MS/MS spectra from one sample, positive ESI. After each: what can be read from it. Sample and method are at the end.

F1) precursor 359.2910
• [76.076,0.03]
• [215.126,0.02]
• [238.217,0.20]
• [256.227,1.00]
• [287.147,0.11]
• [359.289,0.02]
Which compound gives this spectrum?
Tentative formulas, best first: C19H39N2O4+ (score 0.78, explains 78%). If right, neutral C19H38N2O4, [M+H]+. Under C19H39N2O4+: peaks explained: 256.227 C15H30NO2+, 238.217 C15H28NO+. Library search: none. Retention time: 5.6 min.

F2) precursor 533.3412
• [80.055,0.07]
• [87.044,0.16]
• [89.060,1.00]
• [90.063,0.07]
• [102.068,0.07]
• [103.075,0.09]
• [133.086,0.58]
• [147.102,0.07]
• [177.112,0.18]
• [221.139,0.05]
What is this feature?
By mass alone: 147.102 C7H15O3+, 103.075 C5H11O2+, 89.060 C4H9O2+, 87.044 C4H7O2+. Often a marker: 89.060 (polyethylene glycol unit); isomers are possible. No confident formula. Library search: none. Retention time: 5.6 min.

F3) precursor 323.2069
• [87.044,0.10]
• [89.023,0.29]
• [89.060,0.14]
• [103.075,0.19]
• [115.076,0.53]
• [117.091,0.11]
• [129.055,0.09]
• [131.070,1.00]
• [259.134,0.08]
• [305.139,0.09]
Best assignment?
Ion C15H31O7+, likely [M+H]+ of C15H30O7; structure open. This scan alone may not settle the call. Confidence 0.77. Retention time: 5.7 min.
Peaks:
- 131.070 = C6H11O3+ loss of C9H20O4
- 129.055 = C6H9O3+ loss of C9H22O4
- 117.091 = C6H13O2+
- 115.076 = C6H11O2+
- 103.075 = C5H11O2+
- 89.060 = C4H9O2+
- 89.023 = C3H5O3+
- 87.044 = C4H7O2+

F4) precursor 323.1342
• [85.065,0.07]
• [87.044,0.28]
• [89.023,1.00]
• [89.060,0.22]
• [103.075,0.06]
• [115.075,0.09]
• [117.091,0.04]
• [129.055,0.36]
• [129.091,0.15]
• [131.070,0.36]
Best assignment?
Tentative composition C13H23O9+. This ion alone may not settle the call. Confidence 0.80. Retention time: 5.7 min.
Peaks:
- 131.070 = C6H11O3+ loss of C7H12O6
- 129.091 = C7H13O2+ loss of C6H10O7
- 129.055 = C6H9O3+ loss of C7H14O6
- 115.075 = C6H11O2+
- 103.075 = C5H11O2+
- 89.060 = C4H9O2+
- 89.023 = C3H5O3+
- 87.044 = C4H7O2+
- 85.065 = C5H9O+

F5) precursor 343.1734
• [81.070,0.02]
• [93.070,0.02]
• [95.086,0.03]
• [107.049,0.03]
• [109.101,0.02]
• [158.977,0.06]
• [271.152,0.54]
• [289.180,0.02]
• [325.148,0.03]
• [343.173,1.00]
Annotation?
Tentative composition C15H28NaO7+. This ion alone may not settle the call. Confidence 0.81. Retention time: 5.7 min.
Peaks:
- 343.173 = C15H28NaO7+ precursor
- 271.152 = C12H24NaO5+ loss of C3H4O2
- 107.049 = C7H7O+
- 95.086 = C7H11+
- 81.070 = C6H9+

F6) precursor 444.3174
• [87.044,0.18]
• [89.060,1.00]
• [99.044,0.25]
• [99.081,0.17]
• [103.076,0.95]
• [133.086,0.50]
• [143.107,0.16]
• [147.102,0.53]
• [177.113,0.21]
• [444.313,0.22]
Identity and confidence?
Ion C20H46NO9+, likely [M+NH4]+ of C20H42O9; structure open. Class: Organooxygen compounds. Confidence 0.88. Retention time: 5.8 min.
Peaks:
- 444.313 = C20H46NO9+ precursor
- 177.113 = C8H17O4+
- 147.102 = C7H15O3+
- 143.107 = C8H15O2+
- 103.076 = C5H11O2+
- 99.081 = C6H11O+
- 99.044 = C5H7O2+
- 89.060 = C4H9O2+
- 87.044 = C4H7O2+

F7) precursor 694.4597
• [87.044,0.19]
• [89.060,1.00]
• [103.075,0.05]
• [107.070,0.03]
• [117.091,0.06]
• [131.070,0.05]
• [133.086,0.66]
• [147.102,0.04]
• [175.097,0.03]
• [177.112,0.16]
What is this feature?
Ion C31H68NO15+, likely [M+NH4]+ of C31H64O15; structure open. Confidence 0.85. Retention time: 5.8 min.
Peaks:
- 177.112 = C8H17O4+
- 131.070 = C6H11O3+
- 117.091 = C6H13O2+
- 103.075 = C5H11O2+
- 89.060 = C4H9O2+
- 87.044 = C4H7O2+

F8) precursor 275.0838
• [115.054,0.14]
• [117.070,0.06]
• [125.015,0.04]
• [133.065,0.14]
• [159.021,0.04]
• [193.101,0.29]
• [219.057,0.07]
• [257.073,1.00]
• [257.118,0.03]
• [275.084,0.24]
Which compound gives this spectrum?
Mass differences fit H2O to 257.073. Tentative formulas, best first: C16H16ClO2+ (score 0.80, explains 87%). Under C16H16ClO2+: fragments: 257.073 C16H14ClO+, 219.057 C13H12ClO+, 193.101 C15H13+, 159.021 C7H8ClO2+, 133.065 C9H9O+, 117.070 C9H9+, 115.054 C9H7+. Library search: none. Retention time: 5.8 min.

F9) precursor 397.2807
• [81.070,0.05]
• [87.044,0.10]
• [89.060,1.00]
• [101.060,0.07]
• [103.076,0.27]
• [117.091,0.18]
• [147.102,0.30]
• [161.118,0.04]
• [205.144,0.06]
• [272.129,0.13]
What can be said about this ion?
Tentative composition C19H41O8+. Confidence 0.65. Retention time: 5.8 min.
Peaks:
- 205.144 = C10H21O4+ loss of C9H20O4
- 161.118 = C8H17O3+
- 147.102 = C7H15O3+
- 117.091 = C6H13O2+
- 103.076 = C5H11O2+
- 101.060 = C5H9O2+
- 89.060 = C4H9O2+
- 87.044 = C4H7O2+
- 81.070 = C6H9+

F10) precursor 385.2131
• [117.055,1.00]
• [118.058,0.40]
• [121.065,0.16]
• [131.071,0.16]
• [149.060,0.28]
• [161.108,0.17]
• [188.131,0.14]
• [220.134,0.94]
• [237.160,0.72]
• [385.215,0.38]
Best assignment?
Tentative composition C22H29N2O4+. This scan alone may not settle the call. Confidence 0.80. Retention time: 5.8 min.
Peaks:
- 385.215 = C22H29N2O4+ precursor
- 237.160 = C13H21N2O2+ loss of C9H8O2
- 220.134 = C13H18NO2+ loss of C9H11NO2
- 188.131 = C12H16N2+•
- 161.108 = C10H13N2+
- 149.060 = C9H9O2+
- 131.071 = C6H11O3+
- 121.065 = C8H9O+
- 117.055 = C5H9O3+

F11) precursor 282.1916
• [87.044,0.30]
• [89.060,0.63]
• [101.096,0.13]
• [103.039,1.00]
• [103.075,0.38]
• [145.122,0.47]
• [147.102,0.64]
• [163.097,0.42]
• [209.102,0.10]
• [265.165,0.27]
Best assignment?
Tentatively 2-[2-[2-(2-butoxyethoxy)ethoxy]ethoxy]acetic acid, CCCCOCCOCCOCCOCC(=O)O (C12H24O6, [M+NH4]+). Class: Carboxylic acids and derivatives. Confidence 0.52. Retention time: 5.8 min.
Peaks:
- 265.165 = C12H25O6+ loss of NH3
- 209.102 = C8H17O6+ loss of C4H11N
- 163.097 = C7H15O4+ loss of C5H13NO2
- 147.102 = C7H15O3+ loss of C5H13NO3
- 145.122 = C8H17O2+ loss of C4H11NO4
- 103.075 = C5H11O2+ loss of C7H17NO4
- 103.039 = C4H7O3+ loss of C8H21NO3
- 101.096 = C6H13O+ loss of C6H15NO5
- 89.060 = C4H9O2+ loss of C8H19NO4
- 87.044 = C4H7O2+ loss of C8H21NO4
Structure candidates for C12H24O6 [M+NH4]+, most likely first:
- 2-[2-[2-(2-butoxyethoxy)ethoxy]ethoxy]acetic acid, CCCCOCCOCCOCCOCC(=O)O (0.52)
- not listed (0.48)

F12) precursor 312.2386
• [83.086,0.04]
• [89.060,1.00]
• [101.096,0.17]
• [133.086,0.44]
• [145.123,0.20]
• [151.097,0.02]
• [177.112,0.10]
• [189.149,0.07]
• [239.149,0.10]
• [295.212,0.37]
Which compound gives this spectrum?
[M+NH4]+ of C14H30O6, probably 2-[2-[2-[2-(2-butoxyethoxy)ethoxy]ethoxy]ethoxy]ethanol, CCCCOCCOCCOCCOCCOCCO. Class: Organooxygen compounds. Confidence 0.73. Retention time: 5.9 min.
Peaks:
- 295.212 = C14H31O6+ loss of NH3
- 239.149 = C10H23O6+ (piece *OCCOCCOCCOCCOCCO)
- 145.123 = C8H17O2+ (piece *CCOCCOCCCC)
- 101.096 = C6H13O+ (piece *CCOCCCC)
- 89.060 = C4H9O2+ (piece *CCOCCO)
- 83.086 = C6H11+
Structure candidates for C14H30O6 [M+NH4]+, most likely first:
- 2-[2-[2-[2-(2-butoxyethoxy)ethoxy]ethoxy]ethoxy]ethanol, CCCCOCCOCCOCCOCCOCCO (0.73)
- not listed (0.27)

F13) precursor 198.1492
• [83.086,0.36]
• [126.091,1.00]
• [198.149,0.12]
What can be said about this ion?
Ion formula C11H20NO2+; adduct and structure open. Confidence 1.00. Retention time: 5.9 min.
Peaks:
- 198.149 = C11H20NO2+ precursor
- 126.091 = C7H12NO+ loss of C4H8O
- 83.086 = C6H11+ loss of C5H9NO2

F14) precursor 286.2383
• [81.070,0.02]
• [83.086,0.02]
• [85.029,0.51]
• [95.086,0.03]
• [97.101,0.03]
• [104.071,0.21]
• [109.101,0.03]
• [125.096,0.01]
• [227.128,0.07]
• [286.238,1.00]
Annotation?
Tentative formulas, best first: C16H32NO3+ (score 0.88, explains 78%). If right, neutral C16H31NO3, [M+H]+. Under C16H32NO3+: fragment formulas: 109.101 C8H13+, 104.071 C4H10NO2+, 97.101 C7H13+, 95.086 C7H11+, 85.029 C4H5O2+, 83.086 C6H11+, 81.070 C6H9+. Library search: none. Retention time: 5.9 min.

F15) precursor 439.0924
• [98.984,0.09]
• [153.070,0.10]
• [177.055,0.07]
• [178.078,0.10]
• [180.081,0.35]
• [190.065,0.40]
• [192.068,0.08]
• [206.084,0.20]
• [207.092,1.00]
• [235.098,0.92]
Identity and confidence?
Tentative formulas, best first: C17H19N4O8S+ (score 0.66, explains 93%). If right, neutral C17H18N4O8S, [M+H]+. Under C17H19N4O8S+: peaks explained: 235.098 C14H11N4+, 177.055 C10H9O3+. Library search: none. Retention time: 6.0 min.

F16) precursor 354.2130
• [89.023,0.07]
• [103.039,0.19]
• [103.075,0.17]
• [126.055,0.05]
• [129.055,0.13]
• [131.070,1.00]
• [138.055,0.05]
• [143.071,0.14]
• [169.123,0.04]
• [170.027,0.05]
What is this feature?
Ion C15H32NO8+, likely [M+NH4]+ of C15H28O8; structure open. This scan alone may not settle the call. Confidence 0.85. Retention time: 6.0 min.
Peaks:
- 169.123 = C10H17O2+ loss of C5H15NO6
- 143.071 = C7H11O3+
- 131.070 = C6H11O3+
- 129.055 = C6H9O3+
- 103.075 = C5H11O2+
- 103.039 = C4H7O3+
- 89.023 = C3H5O3+

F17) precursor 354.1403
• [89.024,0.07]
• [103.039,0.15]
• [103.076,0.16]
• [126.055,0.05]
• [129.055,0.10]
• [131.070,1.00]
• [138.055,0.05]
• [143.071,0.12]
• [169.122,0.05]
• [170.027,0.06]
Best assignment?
Tentative formulas, best first: C13H24NO10+ (score 0.80, explains 93%). Under C13H24NO10+: peaks explained: 169.122 C10H17O2+, 143.071 C7H11O3+, 131.070 C6H11O3+, 129.055 C6H9O3+, 103.076 C5H11O2+, 103.039 C4H7O3+, 89.024 C3H5O3+. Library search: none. Retention time: 6.0 min.

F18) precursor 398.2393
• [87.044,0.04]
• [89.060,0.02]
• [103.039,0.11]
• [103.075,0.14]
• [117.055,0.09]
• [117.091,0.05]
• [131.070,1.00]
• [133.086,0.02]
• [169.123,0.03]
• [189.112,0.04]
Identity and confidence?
Ion C17H36NO9+, likely [M+NH4]+ of C17H32O9; structure open. Class: Carboxylic acids and derivatives. Confidence 0.74. Retention time: 6.0 min.
Peaks:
- 189.112 = C9H17O4+
- 131.070 = C6H11O3+
- 117.091 = C6H13O2+
- 117.055 = C5H9O3+
- 103.075 = C5H11O2+
- 103.039 = C4H7O3+

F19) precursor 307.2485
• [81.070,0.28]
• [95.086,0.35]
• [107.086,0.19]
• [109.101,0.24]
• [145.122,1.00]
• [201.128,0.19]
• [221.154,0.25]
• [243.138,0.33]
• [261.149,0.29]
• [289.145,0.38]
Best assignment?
Tentative composition C16H35O5+. This scan alone may not settle the call. Confidence 0.88. Retention time: 6.0 min.
Peaks:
- 145.122 = C8H17O2+ loss of C8H18O3
- 109.101 = C8H13+ loss of C8H22O5
- 107.086 = C8H11+
- 95.086 = C7H11+
- 81.070 = C6H9+

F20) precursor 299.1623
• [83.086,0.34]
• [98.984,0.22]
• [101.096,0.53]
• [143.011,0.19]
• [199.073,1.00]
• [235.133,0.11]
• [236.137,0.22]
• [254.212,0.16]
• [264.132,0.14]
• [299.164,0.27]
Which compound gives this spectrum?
Tentatively Bis(2-butoxyethyl) hydrogen phosphate, CCCCOCCOP(=O)(O)OCCOCCCC (C12H27O6P, [M+H]+). Class: Organic phosphoric acids and derivatives. Confidence 0.59. Retention time: 6.0 min.
Peaks:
- 299.164 = C12H28O6P+ precursor
- 199.073 = C6H16O5P+ loss of C6H12O
- 143.011 = C2H8O5P+ loss of C10H20O
- 101.096 = C6H13O+ loss of C6H15O5P
- 98.984 = H4O4P+
- 83.086 = C6H11+
Structure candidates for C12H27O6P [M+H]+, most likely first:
- Bis(2-butoxyethyl) hydrogen phosphate, CCCCOCCOP(=O)(O)OCCOCCCC (0.59)
- not listed (0.41)

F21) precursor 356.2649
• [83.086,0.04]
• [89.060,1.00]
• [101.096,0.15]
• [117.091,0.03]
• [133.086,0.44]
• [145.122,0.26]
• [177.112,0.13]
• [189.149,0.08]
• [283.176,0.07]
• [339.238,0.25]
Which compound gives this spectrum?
[M+NH4]+ of C16H34O7, probably CCCCOCCOCCOCCOCCOCCOCCO. Class: Organooxygen compounds. Confidence 0.70. Retention time: 6.0 min.
Peaks:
- 339.238 = C16H35O7+ loss of NH3
- 283.176 = C12H27O7+ (piece *OCCOCCOCCOCCOCCOCCO)
- 189.149 = C10H21O3+ (piece *CCOCCOCCOCCCC)
- 177.112 = C8H17O4+ (piece *CCOCCOCCOCCO)
- 145.122 = C8H17O2+ (piece *CCOCCOCCCC)
- 101.096 = C6H13O+ (piece *CCOCCCC)
- 89.060 = C4H9O2+ (piece *CCOCCO)
Structure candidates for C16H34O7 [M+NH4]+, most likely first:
- CCCCOCCOCCOCCOCCOCCOCCO (0.70)
- CC(C)COCCOCCOCCOCCOCCOCCO (0.03)
- not listed (0.27)

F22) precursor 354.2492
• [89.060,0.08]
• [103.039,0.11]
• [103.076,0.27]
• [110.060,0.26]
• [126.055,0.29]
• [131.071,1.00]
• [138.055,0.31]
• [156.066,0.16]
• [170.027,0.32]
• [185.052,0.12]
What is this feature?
Tentative composition C16H36NO7+. Confidence 0.77. Retention time: 6.1 min.
Peaks:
- 156.066 = C7H10NO3+ loss of C9H26O4
- 131.071 = C6H11O3+
- 103.076 = C5H11O2+
- 103.039 = C4H7O3+
- 89.060 = C4H9O2+

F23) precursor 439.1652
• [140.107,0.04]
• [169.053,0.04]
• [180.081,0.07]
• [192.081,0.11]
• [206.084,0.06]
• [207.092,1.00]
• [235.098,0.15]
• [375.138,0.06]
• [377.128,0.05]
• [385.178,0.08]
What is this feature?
Tentatively CC(O)CCc1nc(Cl)c(CO)n1Cc1ccc(-c2ccccc2-c2nn[nH]n2)cc1 or a related isomer (C22H23ClN6O2, [M+H]+). Confidence 0.52. Retention time: 6.1 min.
Peaks:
- 385.178 = C22H21N6O+ loss of H3ClO
- 377.128 = C20H18ClN6+ loss of C2H6O2
- 235.098 = C14H11N4+
- 207.092 = C14H11N2+
- 192.081 = C14H10N+
- 180.081 = C13H10N+
- 140.107 = C8H14NO+
Structure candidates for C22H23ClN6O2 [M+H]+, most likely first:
- CC(O)CCc1nc(Cl)c(CO)n1Cc1ccc(-c2ccccc2-c2nn[nH]n2)cc1 (0.32)
- CCCC(O)c1nc(Cl)c(CO)n1Cc1ccc(-c2ccccc2-c2nn[nH]n2)cc1 (0.06)
- not listed (0.62)

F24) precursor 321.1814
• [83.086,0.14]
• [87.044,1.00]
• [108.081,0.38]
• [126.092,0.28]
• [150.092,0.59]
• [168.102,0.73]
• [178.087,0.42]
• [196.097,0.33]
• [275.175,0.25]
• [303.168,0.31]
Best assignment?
Tentative composition C17H25N2O4+. This scan alone may not settle the call. Confidence 0.78. Retention time: 6.1 min.
Peaks:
- 196.097 = C10H14NO3+ loss of C7H11NO
- 178.087 = C10H12NO2+ loss of C7H13NO2
- 168.102 = C9H14NO2+ loss of C8H11NO2
- 150.092 = C9H12NO+ loss of C8H13NO3
- 126.092 = C7H12NO+ loss of C10H13NO3
- 108.081 = C7H10N+
- 87.044 = C4H7O2+
- 83.086 = C6H11+

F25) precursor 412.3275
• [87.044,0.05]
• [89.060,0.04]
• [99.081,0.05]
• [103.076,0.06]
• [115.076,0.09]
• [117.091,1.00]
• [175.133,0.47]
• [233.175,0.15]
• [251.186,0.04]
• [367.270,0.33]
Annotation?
Tentative composition C20H46NO7+. Confidence 0.59. Retention time: 6.2 min.
Peaks:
- 367.270 = C18H39O7+ loss of C2H7N
- 175.133 = C9H19O3+
- 117.091 = C6H13O2+
- 115.076 = C6H11O2+
- 103.076 = C5H11O2+
- 99.081 = C6H11O+
- 89.060 = C4H9O2+
- 87.044 = C4H7O2+
Structure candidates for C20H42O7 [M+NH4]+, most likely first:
- CCOCC(C)OCC(C)OCC(C)OCC(C)OCC(C)OCC(C)O (0.32)
- CCOC(C)COC(C)COC(C)COC(C)COC(C)COC(C)CO (0.15)
- not listed (0.53)

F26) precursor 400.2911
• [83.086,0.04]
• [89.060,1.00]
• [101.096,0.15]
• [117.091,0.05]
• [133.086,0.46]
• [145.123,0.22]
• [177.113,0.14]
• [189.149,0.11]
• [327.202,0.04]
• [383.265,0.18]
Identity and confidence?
[M+NH4]+ of C18H38O8, probably CCCCOCCOCCOCCOCCOCCOCCOCCO. Class: Organooxygen compounds. Confidence 0.72. Retention time: 6.2 min.
Peaks:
- 383.265 = C18H39O8+ loss of NH3
- 327.202 = C14H31O8+ (piece *OCCOCCOCCOCCOCCOCCOCCO)
- 189.149 = C10H21O3+ (piece *CCOCCOCCOCCCC)
- 177.113 = C8H17O4+ (piece *CCOCCOCCOCCO)
- 145.123 = C8H17O2+ (piece *CCOCCOCCCC)
- 117.091 = C6H13O2+ (piece *OCCOCCCC)
- 101.096 = C6H13O+ (piece *CCOCCCC)
- 89.060 = C4H9O2+ (piece *CCOCCO)
- 83.086 = C6H11+
Structure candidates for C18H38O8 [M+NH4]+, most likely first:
- CCCCOCCOCCOCCOCCOCCOCCOCCO (0.72)
- not listed (0.28)

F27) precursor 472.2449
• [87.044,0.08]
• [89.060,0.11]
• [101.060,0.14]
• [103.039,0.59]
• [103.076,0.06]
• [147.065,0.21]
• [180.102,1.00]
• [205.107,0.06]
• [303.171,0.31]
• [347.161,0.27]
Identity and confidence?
Tentative formulas, best first: C25H34N3O6+ (score 0.56, explains 100%). If right, neutral C25H33N3O6, [M+H]+. Under C25H34N3O6+: fragments: 347.161 C18H23N2O5+, 303.171 C17H23N2O3+, 205.107 C9H17O5+, 180.102 C10H14NO2+, 147.065 C6H11O4+, 103.076 C5H11O2+, 103.039 C4H7O3+, 101.060 C5H9O2+, 87.044 C4H7O2+. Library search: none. Retention time: 6.2 min.

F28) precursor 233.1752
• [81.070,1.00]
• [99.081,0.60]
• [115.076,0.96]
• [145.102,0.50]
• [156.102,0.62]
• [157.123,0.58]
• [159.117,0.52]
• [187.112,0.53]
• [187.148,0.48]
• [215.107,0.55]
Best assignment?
Tentative composition C12H25O4+. Confidence 0.56. Retention time: 6.2 min.
Peaks:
- 157.123 = C9H17O2+ loss of C3H8O2
- 145.102 = C11H13+ loss of CH12O4
- 115.076 = C6H11O2+ loss of C6H14O2
- 99.081 = C6H11O+ loss of C6H14O3
- 81.070 = C6H9+ loss of C6H16O4

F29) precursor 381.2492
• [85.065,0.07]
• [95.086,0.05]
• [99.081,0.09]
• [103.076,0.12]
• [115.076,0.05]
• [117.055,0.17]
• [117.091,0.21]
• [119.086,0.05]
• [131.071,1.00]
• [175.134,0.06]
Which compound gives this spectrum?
Tentative composition C18H37O8+. Confidence 0.59. Retention time: 6.3 min.
Peaks:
- 175.134 = C9H19O3+
- 131.071 = C6H11O3+
- 119.086 = C9H11+
- 117.091 = C6H13O2+
- 117.055 = C5H9O3+
- 115.076 = C6H11O2+
- 103.076 = C5H11O2+
- 99.081 = C6H11O+
- 95.086 = C7H11+
- 85.065 = C5H9O+

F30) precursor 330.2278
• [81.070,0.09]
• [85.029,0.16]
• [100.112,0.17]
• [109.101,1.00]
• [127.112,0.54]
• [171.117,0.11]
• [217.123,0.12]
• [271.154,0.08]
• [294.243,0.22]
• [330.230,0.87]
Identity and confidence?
A weak lead: CAR 10:1;O, C17H31NO5, [M+H]+. Confidence 0.52. Retention time: 6.3 min.
Peaks:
- 330.230 = C17H32NO5+ precursor
- 271.154 = C14H23O5+ loss of C3H9N
- 217.123 = C14H17O2+ loss of C3H15NO3
- 171.117 = C13H15+ loss of C4H17NO5
- 127.112 = C8H15O+
- 109.101 = C8H13+
- 100.112 = C6H14N+
- 85.029 = C4H5O2+
- 81.070 = C6H9+

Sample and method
Source given for the study: environmental samples
Mass spectrometer: Q Exactive
Material: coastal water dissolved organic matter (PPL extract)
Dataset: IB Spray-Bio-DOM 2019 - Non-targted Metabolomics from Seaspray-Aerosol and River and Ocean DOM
